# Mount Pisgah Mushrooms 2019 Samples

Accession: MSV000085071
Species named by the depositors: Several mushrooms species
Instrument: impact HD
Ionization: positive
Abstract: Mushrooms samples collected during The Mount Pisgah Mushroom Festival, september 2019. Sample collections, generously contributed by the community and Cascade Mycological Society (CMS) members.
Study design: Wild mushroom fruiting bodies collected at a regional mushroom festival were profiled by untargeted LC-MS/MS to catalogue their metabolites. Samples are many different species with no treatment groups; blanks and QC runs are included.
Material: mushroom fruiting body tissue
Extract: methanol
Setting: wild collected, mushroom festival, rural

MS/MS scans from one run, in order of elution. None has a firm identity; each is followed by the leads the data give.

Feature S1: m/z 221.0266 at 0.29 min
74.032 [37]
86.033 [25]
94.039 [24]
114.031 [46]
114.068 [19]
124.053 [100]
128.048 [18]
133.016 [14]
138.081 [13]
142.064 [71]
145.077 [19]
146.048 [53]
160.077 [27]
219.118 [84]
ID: Small ions: 94.039 C4H4N3+.

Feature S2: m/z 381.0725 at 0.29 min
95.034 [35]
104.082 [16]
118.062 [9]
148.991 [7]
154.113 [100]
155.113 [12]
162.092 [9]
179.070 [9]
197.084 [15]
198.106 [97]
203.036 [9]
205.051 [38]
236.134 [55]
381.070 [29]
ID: Likely inorganic or metal-containing ion. This scan alone may not settle the call.

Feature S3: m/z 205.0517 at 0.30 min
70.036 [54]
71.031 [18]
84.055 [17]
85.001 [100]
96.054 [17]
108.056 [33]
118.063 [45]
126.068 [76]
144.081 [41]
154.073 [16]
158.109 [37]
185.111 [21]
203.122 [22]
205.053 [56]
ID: Small ions: 144.081 C10H10N+.

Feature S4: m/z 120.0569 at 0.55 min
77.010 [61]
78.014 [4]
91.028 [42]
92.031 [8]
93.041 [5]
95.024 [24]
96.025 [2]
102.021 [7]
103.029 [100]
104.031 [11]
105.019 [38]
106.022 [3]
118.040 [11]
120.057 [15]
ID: Small ions: 118.040 C6H4N3+.

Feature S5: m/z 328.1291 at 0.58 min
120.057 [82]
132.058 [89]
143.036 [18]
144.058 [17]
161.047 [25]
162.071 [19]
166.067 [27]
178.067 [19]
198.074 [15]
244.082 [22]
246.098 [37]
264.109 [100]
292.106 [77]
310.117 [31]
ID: Neutral losses: H2O to 310.117.

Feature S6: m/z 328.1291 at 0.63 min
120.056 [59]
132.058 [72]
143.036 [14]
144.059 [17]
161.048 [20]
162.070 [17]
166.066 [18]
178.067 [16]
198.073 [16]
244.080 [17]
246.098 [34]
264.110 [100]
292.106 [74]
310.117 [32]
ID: Neutral losses: H2O to 310.117, 2 H2O to 292.106.

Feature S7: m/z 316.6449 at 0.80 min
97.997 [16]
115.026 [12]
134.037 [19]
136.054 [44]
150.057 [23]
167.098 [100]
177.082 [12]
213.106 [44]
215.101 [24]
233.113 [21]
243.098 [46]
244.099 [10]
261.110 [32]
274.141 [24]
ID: Unknown.

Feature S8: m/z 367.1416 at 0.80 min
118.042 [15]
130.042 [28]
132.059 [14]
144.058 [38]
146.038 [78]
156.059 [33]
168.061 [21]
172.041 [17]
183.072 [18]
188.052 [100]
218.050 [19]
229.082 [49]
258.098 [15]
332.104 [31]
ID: Neutral losses: H2O + NH3 to 332.104.

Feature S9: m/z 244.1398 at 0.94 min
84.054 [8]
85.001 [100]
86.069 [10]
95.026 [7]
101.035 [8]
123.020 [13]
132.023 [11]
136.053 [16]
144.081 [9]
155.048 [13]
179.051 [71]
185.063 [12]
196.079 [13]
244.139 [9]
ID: Unassigned.

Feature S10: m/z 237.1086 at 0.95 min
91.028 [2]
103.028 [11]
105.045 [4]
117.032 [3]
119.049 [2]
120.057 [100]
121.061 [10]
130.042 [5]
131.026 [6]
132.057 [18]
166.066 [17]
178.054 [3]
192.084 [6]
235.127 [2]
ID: Ranked ion formulas (unconfirmed): C8H17N2O6+ 0.18.

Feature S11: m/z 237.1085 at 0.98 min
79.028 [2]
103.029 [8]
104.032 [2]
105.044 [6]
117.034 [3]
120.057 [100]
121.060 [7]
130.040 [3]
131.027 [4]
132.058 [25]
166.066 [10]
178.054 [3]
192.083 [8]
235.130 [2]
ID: Ranked ion formulas (unconfirmed): C8H17N2O6+ 0.32.

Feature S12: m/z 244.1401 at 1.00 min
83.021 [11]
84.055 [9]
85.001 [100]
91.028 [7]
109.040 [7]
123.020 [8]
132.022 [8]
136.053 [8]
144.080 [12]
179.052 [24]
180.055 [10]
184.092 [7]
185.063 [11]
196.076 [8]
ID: Small ions: 109.040 C5H5N2O+, 84.055 C3H6N3+.

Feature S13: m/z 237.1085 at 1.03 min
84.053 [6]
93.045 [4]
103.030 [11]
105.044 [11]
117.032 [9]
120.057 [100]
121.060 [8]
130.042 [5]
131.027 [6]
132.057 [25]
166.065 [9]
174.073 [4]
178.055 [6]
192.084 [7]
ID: Ranked ion formulas (unconfirmed): C8H17N2O6+ 0.56. If right, neutral C8H16N2O6, [M+H]+.

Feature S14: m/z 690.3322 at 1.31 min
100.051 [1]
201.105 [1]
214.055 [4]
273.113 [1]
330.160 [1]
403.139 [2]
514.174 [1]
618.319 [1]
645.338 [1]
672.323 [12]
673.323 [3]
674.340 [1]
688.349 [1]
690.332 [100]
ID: No annotation.

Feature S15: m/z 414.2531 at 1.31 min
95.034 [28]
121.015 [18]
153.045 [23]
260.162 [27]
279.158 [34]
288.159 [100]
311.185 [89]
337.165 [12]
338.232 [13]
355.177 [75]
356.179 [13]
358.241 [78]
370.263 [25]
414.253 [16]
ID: Neutral losses: CO2 to 370.263. Small ions: 95.034 C3H3N4+.

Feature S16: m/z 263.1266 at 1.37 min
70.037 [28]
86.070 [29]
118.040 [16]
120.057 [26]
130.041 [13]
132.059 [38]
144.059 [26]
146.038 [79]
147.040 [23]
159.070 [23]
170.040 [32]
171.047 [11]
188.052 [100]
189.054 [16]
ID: Best ion formula, uncertain: C15H19O4+. This spectrum alone may not be enough to confirm it. Much of the strong signal is not assigned to this ion.

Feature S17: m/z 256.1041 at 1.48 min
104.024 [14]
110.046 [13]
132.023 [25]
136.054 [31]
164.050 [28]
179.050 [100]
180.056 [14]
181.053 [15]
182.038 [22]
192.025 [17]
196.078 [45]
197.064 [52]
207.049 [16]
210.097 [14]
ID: Neutral losses: CH2O2 to 210.097, C6H10O4 to 110.046.

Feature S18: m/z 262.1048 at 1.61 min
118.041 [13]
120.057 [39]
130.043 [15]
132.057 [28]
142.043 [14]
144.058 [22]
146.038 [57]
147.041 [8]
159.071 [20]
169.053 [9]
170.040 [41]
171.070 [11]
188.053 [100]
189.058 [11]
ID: Best ion formula, uncertain: C10H12N7O2+. This scan alone may not settle the call. Much of the strong signal is not assigned to this ion.

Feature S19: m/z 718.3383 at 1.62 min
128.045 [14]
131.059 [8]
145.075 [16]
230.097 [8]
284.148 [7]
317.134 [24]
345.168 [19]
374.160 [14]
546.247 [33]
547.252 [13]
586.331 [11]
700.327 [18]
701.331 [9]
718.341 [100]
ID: Neutral losses: H2O to 700.327. Small ions: 145.075 C9H9N2+.

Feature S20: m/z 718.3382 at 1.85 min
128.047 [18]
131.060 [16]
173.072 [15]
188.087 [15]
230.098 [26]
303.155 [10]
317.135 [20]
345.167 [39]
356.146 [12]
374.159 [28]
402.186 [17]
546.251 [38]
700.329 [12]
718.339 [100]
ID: Small ions: 131.060 C8H7N2+. Ranked ion formulas (unconfirmed): C37H45FN7O7+ 0.50; C34H46F2N7O8+ 0.50.

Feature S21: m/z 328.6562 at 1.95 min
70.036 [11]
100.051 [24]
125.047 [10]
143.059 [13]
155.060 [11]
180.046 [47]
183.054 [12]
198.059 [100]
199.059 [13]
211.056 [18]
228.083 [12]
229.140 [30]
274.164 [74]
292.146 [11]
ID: Unassigned.

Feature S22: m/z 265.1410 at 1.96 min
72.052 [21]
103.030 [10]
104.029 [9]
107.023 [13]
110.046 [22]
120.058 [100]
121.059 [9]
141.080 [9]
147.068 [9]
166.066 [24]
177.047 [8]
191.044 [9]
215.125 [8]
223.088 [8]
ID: No annotation.

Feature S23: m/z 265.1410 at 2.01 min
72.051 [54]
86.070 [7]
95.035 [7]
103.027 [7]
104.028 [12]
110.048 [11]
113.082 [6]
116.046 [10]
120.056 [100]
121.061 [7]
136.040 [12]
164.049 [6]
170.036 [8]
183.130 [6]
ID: Small ions: 95.035 C3H3N4+.

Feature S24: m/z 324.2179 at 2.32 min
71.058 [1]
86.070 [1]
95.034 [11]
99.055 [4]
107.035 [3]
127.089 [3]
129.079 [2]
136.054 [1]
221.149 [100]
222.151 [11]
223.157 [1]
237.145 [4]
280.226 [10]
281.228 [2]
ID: Best ion formula, uncertain: C18H30NO4+. This scan alone may not settle the call. Much of the strong signal is not assigned to this ion.

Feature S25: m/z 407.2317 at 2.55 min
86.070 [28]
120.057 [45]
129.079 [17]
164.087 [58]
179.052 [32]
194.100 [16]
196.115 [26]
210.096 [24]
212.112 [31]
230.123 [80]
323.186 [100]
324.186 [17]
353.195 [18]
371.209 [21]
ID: Neutral losses: 2 H2O to 371.209.

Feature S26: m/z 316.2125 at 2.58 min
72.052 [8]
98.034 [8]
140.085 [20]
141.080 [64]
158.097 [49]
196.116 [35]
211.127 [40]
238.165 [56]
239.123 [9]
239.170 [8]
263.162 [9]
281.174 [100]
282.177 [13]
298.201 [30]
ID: Best ion formula, uncertain: C16H30NO5+.
Fragment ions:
  158.097 C11H12N+
  238.165 C10H24NO5+
  281.174 C16H25O4+
  298.201 C16H28NO4+

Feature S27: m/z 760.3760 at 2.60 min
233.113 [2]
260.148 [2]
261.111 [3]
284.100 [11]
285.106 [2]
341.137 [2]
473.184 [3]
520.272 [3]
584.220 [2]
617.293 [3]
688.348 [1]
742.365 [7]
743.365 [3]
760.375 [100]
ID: Neutral losses: H2O to 742.365.

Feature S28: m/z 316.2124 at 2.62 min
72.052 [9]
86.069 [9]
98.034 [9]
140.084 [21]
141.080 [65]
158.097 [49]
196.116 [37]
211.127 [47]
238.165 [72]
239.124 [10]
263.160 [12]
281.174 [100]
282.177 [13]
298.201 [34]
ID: Best ion formula, uncertain: C16H30NO5+.
Fragment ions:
  158.097 C11H12N+
  238.165 C10H24NO5+
  281.174 C16H25O4+
  298.201 C16H28NO4+

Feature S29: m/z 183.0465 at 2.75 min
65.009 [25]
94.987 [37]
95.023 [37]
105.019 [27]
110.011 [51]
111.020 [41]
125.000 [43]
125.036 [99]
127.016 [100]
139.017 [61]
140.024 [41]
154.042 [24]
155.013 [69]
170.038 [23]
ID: Not annotated.
